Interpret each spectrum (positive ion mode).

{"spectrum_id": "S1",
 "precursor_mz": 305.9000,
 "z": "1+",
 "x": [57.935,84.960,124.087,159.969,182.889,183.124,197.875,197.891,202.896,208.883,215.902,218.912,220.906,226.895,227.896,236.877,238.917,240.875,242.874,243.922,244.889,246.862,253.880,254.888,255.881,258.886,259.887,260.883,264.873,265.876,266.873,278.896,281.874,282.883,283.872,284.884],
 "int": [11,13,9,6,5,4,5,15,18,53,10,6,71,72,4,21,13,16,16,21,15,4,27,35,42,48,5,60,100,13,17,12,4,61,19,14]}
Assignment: Reads as inorganic or metal-containing ion. This scan alone may not settle the call. Estimated probability 0.77. RT 467 s.

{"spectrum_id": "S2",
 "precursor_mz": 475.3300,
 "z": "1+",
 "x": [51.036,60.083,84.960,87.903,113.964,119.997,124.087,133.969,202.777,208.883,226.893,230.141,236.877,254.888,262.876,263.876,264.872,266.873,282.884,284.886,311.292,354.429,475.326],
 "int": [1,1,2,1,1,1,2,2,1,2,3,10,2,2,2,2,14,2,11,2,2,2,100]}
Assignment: Tentative composition C24H44N4NaO4+. This ion alone may not settle the call. RT 467 s.

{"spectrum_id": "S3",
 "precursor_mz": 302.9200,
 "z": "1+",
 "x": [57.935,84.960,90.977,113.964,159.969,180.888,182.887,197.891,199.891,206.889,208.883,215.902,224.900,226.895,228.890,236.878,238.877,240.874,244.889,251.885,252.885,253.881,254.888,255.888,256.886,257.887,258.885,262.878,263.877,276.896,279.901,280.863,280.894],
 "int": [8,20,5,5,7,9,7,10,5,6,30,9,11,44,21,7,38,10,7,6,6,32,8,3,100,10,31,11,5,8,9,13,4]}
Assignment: Reads as inorganic or metal-containing ion. Estimated probability 0.80. RT 467 s.

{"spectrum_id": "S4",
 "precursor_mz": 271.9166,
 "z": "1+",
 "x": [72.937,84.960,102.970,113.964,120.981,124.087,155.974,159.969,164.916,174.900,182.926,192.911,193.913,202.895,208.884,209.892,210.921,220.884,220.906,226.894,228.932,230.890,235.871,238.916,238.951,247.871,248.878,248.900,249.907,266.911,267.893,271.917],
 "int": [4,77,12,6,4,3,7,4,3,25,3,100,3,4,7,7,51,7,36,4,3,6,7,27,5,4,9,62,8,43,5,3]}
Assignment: Reads as inorganic or metal-containing ion. Estimated probability 0.80. RT 468 s.

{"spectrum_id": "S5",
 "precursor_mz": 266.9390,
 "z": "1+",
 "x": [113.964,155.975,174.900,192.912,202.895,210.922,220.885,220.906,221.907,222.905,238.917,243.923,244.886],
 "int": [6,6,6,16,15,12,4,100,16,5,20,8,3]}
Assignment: Reads as inorganic or metal-containing ion. Estimated probability 0.80. RT 468 s.

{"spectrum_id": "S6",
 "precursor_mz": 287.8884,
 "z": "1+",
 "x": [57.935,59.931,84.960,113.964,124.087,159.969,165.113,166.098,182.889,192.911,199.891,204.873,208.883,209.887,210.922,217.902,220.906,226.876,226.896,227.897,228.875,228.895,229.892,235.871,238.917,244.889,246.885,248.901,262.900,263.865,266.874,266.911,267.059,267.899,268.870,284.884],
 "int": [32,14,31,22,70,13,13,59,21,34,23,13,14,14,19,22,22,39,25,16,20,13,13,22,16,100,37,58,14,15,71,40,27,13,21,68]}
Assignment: Reads as inorganic or metal-containing ion. Estimated probability 0.80. RT 468 s.

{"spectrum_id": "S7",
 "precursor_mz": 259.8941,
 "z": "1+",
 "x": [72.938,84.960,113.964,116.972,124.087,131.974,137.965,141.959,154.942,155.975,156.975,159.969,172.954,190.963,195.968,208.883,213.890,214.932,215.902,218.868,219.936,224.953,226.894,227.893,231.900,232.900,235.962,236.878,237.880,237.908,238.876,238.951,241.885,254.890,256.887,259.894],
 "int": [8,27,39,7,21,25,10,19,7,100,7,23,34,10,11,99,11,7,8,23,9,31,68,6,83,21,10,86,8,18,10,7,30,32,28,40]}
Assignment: Reads as inorganic or metal-containing ion. Estimated probability 0.80. RT 468 s.

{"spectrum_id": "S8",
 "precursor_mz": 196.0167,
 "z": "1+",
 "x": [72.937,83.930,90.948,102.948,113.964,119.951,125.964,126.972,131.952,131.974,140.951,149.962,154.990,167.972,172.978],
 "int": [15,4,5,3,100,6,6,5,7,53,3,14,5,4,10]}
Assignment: Reads as inorganic or metal-containing ion. Estimated probability 0.80. RT 469 s.

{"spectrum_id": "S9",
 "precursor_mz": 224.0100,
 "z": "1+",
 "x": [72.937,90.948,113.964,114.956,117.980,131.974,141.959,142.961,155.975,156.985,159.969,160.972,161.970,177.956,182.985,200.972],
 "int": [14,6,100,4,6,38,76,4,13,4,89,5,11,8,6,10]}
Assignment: Reads as inorganic or metal-containing ion. Estimated probability 0.80. RT 469 s.

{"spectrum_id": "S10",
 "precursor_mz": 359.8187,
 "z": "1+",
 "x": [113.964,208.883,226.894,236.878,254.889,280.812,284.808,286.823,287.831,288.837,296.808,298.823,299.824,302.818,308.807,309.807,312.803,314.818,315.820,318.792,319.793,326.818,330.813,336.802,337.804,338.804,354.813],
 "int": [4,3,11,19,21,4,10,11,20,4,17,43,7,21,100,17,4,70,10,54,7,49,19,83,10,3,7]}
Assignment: Reads as inorganic or metal-containing ion. Estimated probability 0.80. RT 469 s.

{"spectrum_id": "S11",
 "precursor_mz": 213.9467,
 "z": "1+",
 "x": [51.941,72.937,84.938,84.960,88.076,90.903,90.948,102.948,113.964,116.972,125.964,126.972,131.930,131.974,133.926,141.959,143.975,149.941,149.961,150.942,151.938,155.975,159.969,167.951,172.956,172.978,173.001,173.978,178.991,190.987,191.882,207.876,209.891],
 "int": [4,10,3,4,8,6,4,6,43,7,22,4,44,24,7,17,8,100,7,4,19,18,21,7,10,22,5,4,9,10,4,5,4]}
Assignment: Reads as inorganic or metal-containing ion. Estimated probability 0.80. RT 470 s.

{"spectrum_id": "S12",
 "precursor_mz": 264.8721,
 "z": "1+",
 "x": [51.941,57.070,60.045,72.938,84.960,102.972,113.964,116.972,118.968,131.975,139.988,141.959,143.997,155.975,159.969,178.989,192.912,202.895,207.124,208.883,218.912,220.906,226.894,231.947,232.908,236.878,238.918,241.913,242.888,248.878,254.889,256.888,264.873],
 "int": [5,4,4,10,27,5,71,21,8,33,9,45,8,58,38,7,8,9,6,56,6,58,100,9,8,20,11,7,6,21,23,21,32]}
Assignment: Reads as inorganic or metal-containing ion. Estimated probability 0.80. RT 470 s.

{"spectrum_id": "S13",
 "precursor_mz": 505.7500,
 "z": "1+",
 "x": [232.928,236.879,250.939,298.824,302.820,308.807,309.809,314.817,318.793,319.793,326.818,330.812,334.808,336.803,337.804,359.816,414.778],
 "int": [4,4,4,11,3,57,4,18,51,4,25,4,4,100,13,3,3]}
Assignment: Reads as inorganic or metal-containing ion. Estimated probability 0.80. RT 471 s.

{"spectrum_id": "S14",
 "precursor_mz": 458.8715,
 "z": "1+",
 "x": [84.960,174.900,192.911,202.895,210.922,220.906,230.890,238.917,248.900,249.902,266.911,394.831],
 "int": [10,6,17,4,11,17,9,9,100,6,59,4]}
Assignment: Reads as inorganic or metal-containing ion. Estimated probability 0.80. RT 471 s.

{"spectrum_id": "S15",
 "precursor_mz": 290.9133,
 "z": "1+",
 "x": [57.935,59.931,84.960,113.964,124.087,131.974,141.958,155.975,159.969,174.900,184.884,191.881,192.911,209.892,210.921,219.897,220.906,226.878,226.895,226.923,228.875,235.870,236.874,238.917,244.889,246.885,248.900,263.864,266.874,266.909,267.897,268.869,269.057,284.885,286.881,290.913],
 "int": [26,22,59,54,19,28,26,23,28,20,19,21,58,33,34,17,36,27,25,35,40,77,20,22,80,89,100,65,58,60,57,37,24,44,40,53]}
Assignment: Reads as inorganic or metal-containing ion. Estimated probability 0.80. RT 472 s.

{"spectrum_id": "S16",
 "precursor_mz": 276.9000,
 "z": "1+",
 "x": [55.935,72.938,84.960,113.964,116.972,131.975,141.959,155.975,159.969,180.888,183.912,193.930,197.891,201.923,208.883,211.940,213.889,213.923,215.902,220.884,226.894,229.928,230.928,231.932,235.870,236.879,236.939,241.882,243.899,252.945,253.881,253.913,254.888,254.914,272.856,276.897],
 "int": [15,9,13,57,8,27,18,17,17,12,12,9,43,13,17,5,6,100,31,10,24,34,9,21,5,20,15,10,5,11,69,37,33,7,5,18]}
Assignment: Reads as inorganic or metal-containing ion. Estimated probability 0.80. RT 472 s.

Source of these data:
Instrument: Q Exactive
Method: Q Exactive, Vanquish, DDA, positive mode
Run type: blank
Title: cyclic peptide 94NPD2 - positive mode
